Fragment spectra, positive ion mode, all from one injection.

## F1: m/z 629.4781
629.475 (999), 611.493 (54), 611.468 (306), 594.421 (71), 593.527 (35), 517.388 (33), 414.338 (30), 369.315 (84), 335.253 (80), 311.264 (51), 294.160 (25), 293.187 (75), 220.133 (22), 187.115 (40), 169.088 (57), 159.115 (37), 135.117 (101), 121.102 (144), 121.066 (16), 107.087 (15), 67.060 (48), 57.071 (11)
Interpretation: Precursor loses H2O to 611.468. By mass alone: 135.117 C10H15+, 121.102 C9H13+, 121.066 C8H9O+. Formula candidates: C34H65N2O8+, score 0.09. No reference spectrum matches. Retention 541 s.

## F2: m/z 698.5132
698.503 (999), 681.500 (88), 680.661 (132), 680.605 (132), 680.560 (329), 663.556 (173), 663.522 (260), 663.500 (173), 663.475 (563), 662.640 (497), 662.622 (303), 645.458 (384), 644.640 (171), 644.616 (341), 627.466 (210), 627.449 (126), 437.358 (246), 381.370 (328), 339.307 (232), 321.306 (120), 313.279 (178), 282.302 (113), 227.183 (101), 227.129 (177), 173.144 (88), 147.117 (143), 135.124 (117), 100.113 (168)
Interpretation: Precursor loses H2O + NH3 to 663.475. By mass alone: 100.113 C6H14N+. No formula scored well. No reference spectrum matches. Retention 542 s.

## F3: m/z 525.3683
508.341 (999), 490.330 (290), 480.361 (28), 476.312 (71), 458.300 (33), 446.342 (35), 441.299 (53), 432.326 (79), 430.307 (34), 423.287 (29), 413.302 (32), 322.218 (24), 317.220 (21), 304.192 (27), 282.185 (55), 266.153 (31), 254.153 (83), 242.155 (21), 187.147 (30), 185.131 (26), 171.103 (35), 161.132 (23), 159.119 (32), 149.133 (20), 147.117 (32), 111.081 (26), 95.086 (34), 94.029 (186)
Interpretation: Precursor loses NH3 to 508.341, H2O + NH3 to 490.330. Formula candidates: C32H49N2O4+, score 0.75; C27H49N4O6+, score 0.16. If C32H49N2O4+: main product ions: 508.341 C32H46NO4+, 490.330 C32H44NO3+, 441.299 C28H41O4+, 432.326 C30H42NO+, 282.185 C19H24NO+, 254.153 C17H20NO+, 94.029 C5H4NO+. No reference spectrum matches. Retention 548 s.

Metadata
Source given for the study: unidentified soil organisms
MS platform: TripleTOF 5600
Sample: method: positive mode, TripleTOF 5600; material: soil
Dataset: Nitrogen deposition soil samples
Keywords: untargeted soil metabolomics
MassIVE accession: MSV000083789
